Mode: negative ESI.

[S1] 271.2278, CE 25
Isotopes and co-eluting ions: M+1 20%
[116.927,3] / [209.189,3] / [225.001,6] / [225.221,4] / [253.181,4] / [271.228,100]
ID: The ion is C16H31O3-. A better scan would help confirm this. RT = 22.7 min

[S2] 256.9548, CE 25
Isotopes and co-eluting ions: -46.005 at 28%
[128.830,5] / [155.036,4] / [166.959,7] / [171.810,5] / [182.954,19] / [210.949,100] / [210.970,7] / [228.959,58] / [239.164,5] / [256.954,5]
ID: Reads as inorganic or metal-containing ion. Confidence 0.80. RT = 22.7 min

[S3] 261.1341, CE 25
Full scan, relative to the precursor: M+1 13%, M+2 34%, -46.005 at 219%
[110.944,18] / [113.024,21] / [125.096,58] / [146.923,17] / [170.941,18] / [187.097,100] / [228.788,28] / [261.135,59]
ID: Tentative composition C12H21O6-. RT = 22.6 min

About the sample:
Acquired on: Thermo Q Exactive Plus Orbitrap
Run type: pooled QC
Method: negative mode, reversed phase C18
This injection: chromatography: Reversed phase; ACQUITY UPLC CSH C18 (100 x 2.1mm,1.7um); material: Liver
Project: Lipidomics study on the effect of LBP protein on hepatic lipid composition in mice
